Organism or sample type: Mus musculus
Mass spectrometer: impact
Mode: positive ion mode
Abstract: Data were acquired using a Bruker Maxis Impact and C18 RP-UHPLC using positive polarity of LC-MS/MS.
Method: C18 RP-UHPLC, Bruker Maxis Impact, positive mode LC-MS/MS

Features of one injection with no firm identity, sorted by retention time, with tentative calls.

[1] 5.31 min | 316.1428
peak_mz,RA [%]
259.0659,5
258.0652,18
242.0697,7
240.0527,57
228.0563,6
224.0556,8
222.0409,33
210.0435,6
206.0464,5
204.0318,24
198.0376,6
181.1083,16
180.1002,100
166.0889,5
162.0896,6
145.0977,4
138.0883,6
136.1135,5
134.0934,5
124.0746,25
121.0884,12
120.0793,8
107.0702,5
Likely calcium adduct ion: CaC13H26NO5+.

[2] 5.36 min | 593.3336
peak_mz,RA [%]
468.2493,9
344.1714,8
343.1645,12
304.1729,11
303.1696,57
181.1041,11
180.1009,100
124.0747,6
[M+H]+ of C33H44N4O6; best candidate, uncertain: Urobilinogen, CCC1=C(C)C(Cc2[nH]c(Cc3[nH]c(CC4NC(=O)C(C)=C4CC)c(C)c3CCC(=O)O)c(CCC(=O)O)c2C)NC1=O. Class: Tetrapyrroles and derivatives.
Fragment ions: 124.0747 = C7H10NO+; 180.1009 = C10H14NO2+; 303.1696 = C17H23N2O3+; 344.1714 = C22H22N3O+; 468.2493 = C31H34NO3+ loss of C2H11N3O3
Structure candidates for C33H44N4O6 [M+H]+, most likely first: Urobilinogen, CCC1=C(C)C(Cc2[nH]c(Cc3[nH]c(CC4NC(=O)C(C)=C4CC)c(C)c3CCC(=O)O)c(CCC(=O)O)c2C)NC1=O: 65%; CCC1=C(C)C(Cc2[nH]c(Cc3[nH]c(CC4NC(=O)C(CC)=C4C)c(C)c3CCC(=O)O)c(CCC(=O)O)c2C)NC1=O: 6%; something else: 29%

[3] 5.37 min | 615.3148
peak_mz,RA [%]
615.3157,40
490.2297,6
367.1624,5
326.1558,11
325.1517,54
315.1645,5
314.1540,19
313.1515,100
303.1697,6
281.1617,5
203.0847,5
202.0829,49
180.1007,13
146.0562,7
[M+Na]+ of C33H44N4O6; best candidate, uncertain: Urobilinogen, CCC1=C(C)C(Cc2[nH]c(Cc3[nH]c(CC4NC(=O)C(C)=C4CC)c(C)c3CCC(=O)O)c(CCC(=O)O)c2C)NC1=O. Class: Tetrapyrroles and derivatives.
Fragment ions: 146.0562 = C7H9NNaO+; 180.1007 = C10H14NO2+; 202.0829 = C10H13NNaO2+; 615.3157 = C33H44N4NaO6+ precursor
Structure candidates for C33H44N4O6 [M+Na]+, most likely first: Urobilinogen, CCC1=C(C)C(Cc2[nH]c(Cc3[nH]c(CC4NC(=O)C(C)=C4CC)c(C)c3CCC(=O)O)c(CCC(=O)O)c2C)NC1=O: 57%; CCC1=C(C)C(Cc2[nH]c(Cc3[nH]c(CC4NC(=O)C(CC)=C4C)c(C)c3CCC(=O)O)c(CCC(=O)O)c2C)NC1=O: 16%; something else: 27%

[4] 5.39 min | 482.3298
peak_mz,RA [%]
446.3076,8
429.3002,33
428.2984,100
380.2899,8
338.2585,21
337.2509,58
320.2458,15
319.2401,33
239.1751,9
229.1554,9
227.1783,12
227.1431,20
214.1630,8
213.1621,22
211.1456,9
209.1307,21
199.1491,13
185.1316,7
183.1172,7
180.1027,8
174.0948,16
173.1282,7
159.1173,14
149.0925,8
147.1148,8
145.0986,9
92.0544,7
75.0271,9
Ion formula C27H48NO4S+; adduct and structure open. Class: Steroids and steroid derivatives.
Fragment ions: 147.1148 = C11H15+; 185.1316 = C14H17+; 199.1491 = C12H23S+; 209.1307 = C16H17+; 211.1456 = C16H19+; 213.1621 = C16H21+; 227.1783 = C17H23+; 229.1554 = C16H21O+; 319.2401 = C24H31+ loss of C3H17NO4S; 337.2509 = C24H33O+ loss of C3H15NO3S; 338.2585 = C24H34O+•; 446.3076 = C27H44NO2S+ loss of 2 H2O

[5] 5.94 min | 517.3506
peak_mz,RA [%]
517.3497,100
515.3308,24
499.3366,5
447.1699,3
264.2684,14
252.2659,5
Ion formula probably C29H50NaO6+. A better scan would help confirm this.

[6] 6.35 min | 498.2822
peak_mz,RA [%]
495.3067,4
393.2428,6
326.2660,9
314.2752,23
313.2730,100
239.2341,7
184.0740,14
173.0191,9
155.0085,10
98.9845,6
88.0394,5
Probably LPS 16:0, C22H44NO9P, as [M+H]+.
Fragment ions: 88.0394 = C3H6NO2+; 98.9845 = H4O4P+; 155.0085 = C3H8O5P+; 173.0191 = C3H10O6P+; 184.0740 = C12H10NO+; 239.2341 = C16H31O+; 313.2730 = C19H37O3+ loss of C3H8NO6P; 326.2660 = C19H36NO3+ loss of C3H9O6P

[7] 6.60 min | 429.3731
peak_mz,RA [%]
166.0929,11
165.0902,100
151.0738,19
Ion formula probably C29H49O2+.
Fragment ions: 151.0738 = C9H11O2+; 165.0902 = C10H13O2+

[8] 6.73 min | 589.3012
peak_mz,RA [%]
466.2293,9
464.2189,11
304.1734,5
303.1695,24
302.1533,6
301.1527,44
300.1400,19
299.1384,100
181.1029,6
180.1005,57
Tentatively C=CC1=C(C)C(Cc2[nH]c(Cc3[nH]c(C=C4NC(=O)C(C)=C4CC)c(C)c3CCC(=O)O)c(CCC(=O)O)c2C)NC1=O or a related isomer (C33H40N4O6, [M+H]+). Class: Tetrapyrroles and derivatives.
Fragment ions: 180.1005 = C10H14NO2+; 299.1384 = C17H19N2O3+; 301.1527 = C17H21N2O3+; 303.1695 = C17H23N2O3+; 464.2189 = C31H30NO3+ loss of C2H11N3O3; 466.2293 = C26H32N3O5+ loss of C7H9NO

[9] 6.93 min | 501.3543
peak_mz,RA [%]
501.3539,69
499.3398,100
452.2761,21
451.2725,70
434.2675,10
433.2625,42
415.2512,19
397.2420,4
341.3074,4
Ion formula probably C29H50NaO5+. This ion alone may not settle the call.

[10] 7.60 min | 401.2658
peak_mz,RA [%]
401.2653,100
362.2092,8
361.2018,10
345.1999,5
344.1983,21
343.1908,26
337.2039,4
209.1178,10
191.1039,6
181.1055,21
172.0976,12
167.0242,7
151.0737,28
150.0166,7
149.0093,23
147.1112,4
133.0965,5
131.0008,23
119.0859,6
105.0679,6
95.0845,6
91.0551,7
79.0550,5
Ion formula C23H38NaO4+; adduct and structure open. This ion alone may not settle the call.

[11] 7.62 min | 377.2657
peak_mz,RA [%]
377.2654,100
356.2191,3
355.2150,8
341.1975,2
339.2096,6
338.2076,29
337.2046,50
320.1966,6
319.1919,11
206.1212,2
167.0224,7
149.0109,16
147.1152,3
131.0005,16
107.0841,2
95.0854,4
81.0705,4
Ion formula C21H38NaO4+; adduct and structure open. This ion alone may not settle the call. Some main peaks are unassigned, so the spectrum may be mixed.

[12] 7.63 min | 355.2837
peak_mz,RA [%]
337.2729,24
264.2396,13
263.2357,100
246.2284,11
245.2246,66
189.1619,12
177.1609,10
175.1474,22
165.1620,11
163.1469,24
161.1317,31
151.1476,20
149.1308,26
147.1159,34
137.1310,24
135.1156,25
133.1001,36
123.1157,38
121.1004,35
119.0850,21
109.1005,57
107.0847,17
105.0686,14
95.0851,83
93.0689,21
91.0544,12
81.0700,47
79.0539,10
Likely formula C21H38O4 ([M+H]+, ion C21H39O4+).
Fragment ions: 79.0539 = C6H7+; 81.0700 = C6H9+; 91.0544 = C7H7+; 93.0689 = C7H9+; 95.0851 = C7H11+; 105.0686 = C8H9+; 107.0847 = C8H11+; 109.1005 = C8H13+; 119.0850 = C9H11+; 121.1004 = C9H13+; 123.1157 = C9H15+; 133.1001 = C10H13+; 135.1156 = C10H15+; 137.1310 = C10H17+; 147.1159 = C11H15+; 149.1308 = C11H17+; 151.1476 = C11H19+; 161.1317 = C12H17+ loss of C9H22O4; 163.1469 = C12H19+ loss of C9H20O4; 165.1620 = C12H21+ loss of C9H18O4; 175.1474 = C13H19+ loss of C8H20O4; 189.1619 = C14H21+ loss of C7H18O4; 245.2246 = C18H29+ loss of C3H10O4; 263.2357 = C18H31O+ loss of C3H8O3; 337.2729 = C21H37O3+ loss of H2O

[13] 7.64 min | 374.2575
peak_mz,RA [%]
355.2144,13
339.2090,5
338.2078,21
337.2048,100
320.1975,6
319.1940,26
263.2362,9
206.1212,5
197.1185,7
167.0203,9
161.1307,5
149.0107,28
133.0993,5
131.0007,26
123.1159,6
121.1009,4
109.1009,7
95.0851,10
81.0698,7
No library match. No confident formula. By mass alone: 161.1307 C12H17+, 123.1159 C9H15+, 109.1009 C8H13+, 95.0851 C7H11+, 81.0698 C6H9+.

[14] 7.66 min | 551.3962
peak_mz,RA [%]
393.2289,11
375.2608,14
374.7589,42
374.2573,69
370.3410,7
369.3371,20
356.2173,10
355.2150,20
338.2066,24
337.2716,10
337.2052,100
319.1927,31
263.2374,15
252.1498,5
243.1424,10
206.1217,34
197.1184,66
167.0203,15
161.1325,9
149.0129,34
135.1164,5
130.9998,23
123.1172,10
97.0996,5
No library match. No confident formula. By mass alone: 135.1164 C10H15+, 97.0996 C7H13+.

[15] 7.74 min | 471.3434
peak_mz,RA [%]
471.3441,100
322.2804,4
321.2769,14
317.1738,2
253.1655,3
Ion formula probably C28H48NaO4+.
Fragment ions: 321.2769 = C21H37O2+ loss of C7H11NaO2; 471.3441 = C28H48NaO4+ precursor
Structure candidates for C28H48O4 [M+Na]+, most likely first: Typhasterol, CC(C)C(C)C(O)C(O)C(C)C1CCC2C3CC(=O)C4CC(O)CCC4(C)C3CCC12C: 26%; something else: 74%

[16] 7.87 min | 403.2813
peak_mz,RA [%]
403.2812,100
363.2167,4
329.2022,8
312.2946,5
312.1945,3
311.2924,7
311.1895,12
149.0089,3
Ion formula probably C23H40NaO4+. This ion alone may not settle the call.

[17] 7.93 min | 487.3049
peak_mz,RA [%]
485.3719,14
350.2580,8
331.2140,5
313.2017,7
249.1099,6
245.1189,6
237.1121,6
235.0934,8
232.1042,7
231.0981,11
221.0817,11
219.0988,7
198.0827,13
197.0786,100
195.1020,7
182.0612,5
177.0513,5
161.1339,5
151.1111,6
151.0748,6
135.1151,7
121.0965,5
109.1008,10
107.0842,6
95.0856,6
Ion formula probably C29H43O6+.
Fragment ions: 95.0856 = C7H11+; 107.0842 = C8H11+; 109.1008 = C8H13+; 135.1151 = C10H15+; 151.0748 = C9H11O2+; 151.1111 = C10H15O+; 197.0786 = C10H13O4+; 219.0988 = C13H15O3+; 235.0934 = C13H15O4+; 237.1121 = C13H17O4+; 249.1099 = C14H17O4+

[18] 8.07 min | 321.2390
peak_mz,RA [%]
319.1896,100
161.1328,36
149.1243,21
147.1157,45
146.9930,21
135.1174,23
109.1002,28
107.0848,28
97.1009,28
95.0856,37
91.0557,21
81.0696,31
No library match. No confident formula. By mass alone: 109.1002 C8H13+, 107.0848 C8H11+, 97.1009 C7H13+, 95.0856 C7H11+, 81.0696 C6H9+.

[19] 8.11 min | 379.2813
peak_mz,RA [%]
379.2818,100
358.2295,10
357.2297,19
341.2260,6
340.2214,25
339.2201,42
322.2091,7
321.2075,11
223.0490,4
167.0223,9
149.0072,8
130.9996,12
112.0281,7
Ion formula C21H40NaO4+; adduct and structure open. This ion alone may not settle the call. Some main peaks are unassigned, so the spectrum may be mixed.
